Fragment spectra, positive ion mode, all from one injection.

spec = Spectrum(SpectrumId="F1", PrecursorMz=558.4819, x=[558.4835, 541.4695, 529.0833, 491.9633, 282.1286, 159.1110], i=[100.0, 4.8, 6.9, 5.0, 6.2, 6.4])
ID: Ion formula C34H65NNaO3+; adduct and structure open. This ion alone may not settle the call. tR 11.0 min.

spec = Spectrum(SpectrumId="F2", PrecursorMz=909.5445, x=[871.6780, 723.5365, 650.5106, 649.5236, 648.1020, 628.5333, 627.5370, 605.5368, 434.7850, 305.9819, 286.9847, 283.0171, 282.9773, 279.2547, 270.9728, 247.1582, 226.9531], i=[5.3, 6.7, 8.4, 5.5, 4.5, 6.4, 6.8, 4.4, 4.3, 4.3, 21.7, 100.0, 6.4, 5.6, 5.9, 5.0, 5.6], label=["", "", "", "", "", "", "C36H77NaO4P+", "", "", "", "", "C6H13NaO9P+", "", "", "", "", ""])
ID: A weak lead: PI 38:4, C47H83O13P, [M+Na]+. tR 13.2 min.

spec = Spectrum(SpectrumId="F3", PrecursorMz=537.5314, x=[415.8072, 336.8025, 299.3031, 299.2611, 283.2816, 282.2775, 281.2977, 264.2557, 263.2533, 262.2519, 232.1289, 171.0060, 163.0807, 91.0551], i=[6.5, 6.5, 14.7, 6.6, 18.8, 100.0, 7.1, 5.6, 9.1, 11.9, 5.2, 5.2, 6.8, 5.3], label=["", "", "C18H39N2O+", "", "", "C18H36NO+", "", "", "", "C18H32N+", "", "", "", ""])
ID: [M+H]+ of C34H68N2O2; a weak lead is N-[2-(hexadecanoylamino)ethyl]hexadecanamide, CCCCCCCCCCCCCCCC(=O)NCCNC(=O)CCCCCCCCCCCCCCC or something close to it. Likely class: Fatty Acyls. tR 10.5 min.
Candidates for C34H68N2O2 [M+H]+, with the chance of each: N-[2-(hexadecanoylamino)ethyl]hexadecanamide, CCCCCCCCCCCCCCCC(=O)NCCNC(=O)CCCCCCCCCCCCCCC: 0.69; none of these: 0.31

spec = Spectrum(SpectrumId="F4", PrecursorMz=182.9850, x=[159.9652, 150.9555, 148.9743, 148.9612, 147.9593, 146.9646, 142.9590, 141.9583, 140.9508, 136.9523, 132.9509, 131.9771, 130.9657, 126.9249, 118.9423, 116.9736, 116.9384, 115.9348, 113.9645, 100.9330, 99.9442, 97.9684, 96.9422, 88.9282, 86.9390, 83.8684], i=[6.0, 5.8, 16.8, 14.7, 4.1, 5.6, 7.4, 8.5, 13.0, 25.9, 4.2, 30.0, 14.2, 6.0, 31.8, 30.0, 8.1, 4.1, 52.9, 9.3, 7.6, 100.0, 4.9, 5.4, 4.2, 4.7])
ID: Likely inorganic or metal-containing ion. tR 13.9 min.

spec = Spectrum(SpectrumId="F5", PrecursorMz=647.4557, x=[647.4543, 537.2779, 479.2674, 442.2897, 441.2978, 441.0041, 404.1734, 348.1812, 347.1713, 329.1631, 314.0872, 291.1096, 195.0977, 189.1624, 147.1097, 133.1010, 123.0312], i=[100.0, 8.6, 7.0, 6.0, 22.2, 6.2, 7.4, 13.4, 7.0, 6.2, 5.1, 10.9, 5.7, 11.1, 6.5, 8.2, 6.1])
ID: Ion formula C42H64O3P+; adduct and structure open. A better scan would help confirm this. tR 10.5 min.

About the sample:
Sample origin: Mus musculus
Instrument: maXis
Preparation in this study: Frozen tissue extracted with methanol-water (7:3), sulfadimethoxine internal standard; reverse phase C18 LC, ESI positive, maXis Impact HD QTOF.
Health: healthy
Material: stomach
Extract: methanol-water (7:3)
Treatment: gavage of Tyrosocholic acid
Method: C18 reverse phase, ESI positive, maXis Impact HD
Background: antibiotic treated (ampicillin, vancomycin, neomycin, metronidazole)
Dataset: Antibiotic Mice All Tissue
